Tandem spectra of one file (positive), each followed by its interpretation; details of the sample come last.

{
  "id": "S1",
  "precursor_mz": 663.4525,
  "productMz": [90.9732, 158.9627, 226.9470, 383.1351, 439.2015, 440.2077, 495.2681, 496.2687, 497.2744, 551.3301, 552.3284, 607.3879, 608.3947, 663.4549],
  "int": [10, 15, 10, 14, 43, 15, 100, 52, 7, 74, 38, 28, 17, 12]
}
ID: Composition C42H64O4P+; not identified further. A better scan would help confirm this. (p = 0.95). Observed at 10.9 min.
Peak formulas, by exact mass: 607.3879: C38H56O4P+; 439.2015: C26H32O4P+; 383.1351: C22H24O4P+

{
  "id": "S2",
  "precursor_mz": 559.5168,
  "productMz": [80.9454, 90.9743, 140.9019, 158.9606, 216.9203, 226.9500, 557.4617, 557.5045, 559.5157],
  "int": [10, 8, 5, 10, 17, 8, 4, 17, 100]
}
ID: Reads as inorganic or metal-containing ion. (p = 0.80). Observed at 10.9 min.

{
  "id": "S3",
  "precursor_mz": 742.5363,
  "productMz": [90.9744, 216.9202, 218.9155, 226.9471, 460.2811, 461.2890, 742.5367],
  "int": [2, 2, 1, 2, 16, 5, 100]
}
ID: Ion formula probably C46H73NNaO5+. Another ion of the same compound would help confirm this. (p = 0.56). Observed at 11.0 min.

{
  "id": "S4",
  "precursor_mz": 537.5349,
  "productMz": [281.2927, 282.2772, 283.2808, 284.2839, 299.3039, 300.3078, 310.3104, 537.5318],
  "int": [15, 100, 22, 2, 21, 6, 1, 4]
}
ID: [M+H]+ of C34H68N2O2; a weak lead is N-[2-(hexadecanoylamino)ethyl]hexadecanamide, CCCCCCCCCCCCCCCC(=O)NCCNC(=O)CCCCCCCCCCCCCCC or something close to it. Class: Fatty Acyls. (p = 0.68). Observed at 11.3 min.
Peak formulas, by exact mass: 537.5318: C34H69N2O2+ precursor; 299.3039: C18H39N2O+; 282.2772: C18H36NO+; 281.2927: C18H37N2+
Structure candidates for C34H68N2O2 [M+H]+, most likely first: 68% N-[2-(hexadecanoylamino)ethyl]hexadecanamide, CCCCCCCCCCCCCCCC(=O)NCCNC(=O)CCCCCCCCCCCCCCC; 32% other

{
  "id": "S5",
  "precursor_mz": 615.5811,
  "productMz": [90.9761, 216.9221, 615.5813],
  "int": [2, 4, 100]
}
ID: Reads as inorganic or metal-containing ion. A better scan would help confirm this. (p = 0.78). Observed at 11.6 min.

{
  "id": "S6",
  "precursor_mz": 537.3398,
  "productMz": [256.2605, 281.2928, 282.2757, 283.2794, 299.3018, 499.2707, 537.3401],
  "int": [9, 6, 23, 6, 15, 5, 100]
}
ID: Ion formula probably C30H49O8+. A better scan would help confirm this. Observed at 11.9 min.

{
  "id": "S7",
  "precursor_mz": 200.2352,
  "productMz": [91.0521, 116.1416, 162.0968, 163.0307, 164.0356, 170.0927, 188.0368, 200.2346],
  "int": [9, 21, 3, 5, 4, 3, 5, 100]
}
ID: Composition C13H30N+; not identified further. Observed at 12.1 min.

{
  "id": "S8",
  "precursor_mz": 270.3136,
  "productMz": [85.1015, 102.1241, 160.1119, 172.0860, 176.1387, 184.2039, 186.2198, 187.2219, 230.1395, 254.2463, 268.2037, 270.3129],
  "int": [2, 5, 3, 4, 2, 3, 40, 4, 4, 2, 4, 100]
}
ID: Composition C18H40N+; not identified further. A better scan would help confirm this. (p = 0.96). Observed at 12.1 min.
Peak formulas, by exact mass: 270.3129: C18H40N+ precursor; 186.2198: C12H28N+; 184.2039: C12H26N+; 85.1015: C6H13+

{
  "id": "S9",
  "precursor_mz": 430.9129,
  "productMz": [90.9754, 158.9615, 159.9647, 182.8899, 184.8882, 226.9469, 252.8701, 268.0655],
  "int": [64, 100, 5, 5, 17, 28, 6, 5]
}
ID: Likely salt cluster ion: C6H6O12Na7+. (p = 0.84). Observed at 12.1 min.

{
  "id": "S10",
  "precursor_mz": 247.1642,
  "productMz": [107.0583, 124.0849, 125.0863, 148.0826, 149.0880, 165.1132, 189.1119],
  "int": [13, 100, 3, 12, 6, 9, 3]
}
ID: Ion formula probably C12H19N6+. (p = 0.74). Observed at 12.1 min.
Peak formulas, by exact mass: 165.1132: C8H13N4+; 124.0849: C6H10N3+; 107.0583: C6H7N2+

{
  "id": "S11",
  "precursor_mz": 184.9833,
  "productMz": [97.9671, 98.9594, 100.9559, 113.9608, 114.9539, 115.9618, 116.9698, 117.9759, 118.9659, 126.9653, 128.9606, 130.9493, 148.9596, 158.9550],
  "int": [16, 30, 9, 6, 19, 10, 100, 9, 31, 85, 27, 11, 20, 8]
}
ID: Reads as inorganic or metal-containing ion. (p = 0.80). Observed at 12.2 min.

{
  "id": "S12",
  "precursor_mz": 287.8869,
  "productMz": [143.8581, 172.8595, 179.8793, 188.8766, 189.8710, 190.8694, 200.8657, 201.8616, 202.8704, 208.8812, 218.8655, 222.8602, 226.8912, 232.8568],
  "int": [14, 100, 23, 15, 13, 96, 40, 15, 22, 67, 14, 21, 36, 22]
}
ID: Reads as inorganic or metal-containing ion. (p = 0.80). Observed at 12.4 min.

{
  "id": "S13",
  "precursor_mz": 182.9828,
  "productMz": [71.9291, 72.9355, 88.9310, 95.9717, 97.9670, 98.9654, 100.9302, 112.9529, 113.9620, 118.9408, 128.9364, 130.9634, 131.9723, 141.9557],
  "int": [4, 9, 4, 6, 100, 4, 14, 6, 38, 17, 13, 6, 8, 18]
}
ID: Reads as inorganic or metal-containing ion. (p = 0.80). Observed at 12.4 min.

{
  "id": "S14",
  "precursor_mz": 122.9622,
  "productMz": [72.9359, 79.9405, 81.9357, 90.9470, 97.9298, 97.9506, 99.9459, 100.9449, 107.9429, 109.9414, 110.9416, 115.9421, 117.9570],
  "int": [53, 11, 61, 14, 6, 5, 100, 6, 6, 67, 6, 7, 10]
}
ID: Reads as inorganic or metal-containing ion. (p = 0.80). Observed at 12.4 min.

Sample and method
Organism: Homo sapiens
Mass spectrometer: maXis
Preparation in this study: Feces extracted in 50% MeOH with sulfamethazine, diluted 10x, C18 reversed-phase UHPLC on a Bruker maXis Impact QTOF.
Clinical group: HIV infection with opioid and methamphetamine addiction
Extract: 50% methanol
Material: feces
Treatment: no buffer
Method: C18 RP-UHPLC, Bruker maXis Impact
Study: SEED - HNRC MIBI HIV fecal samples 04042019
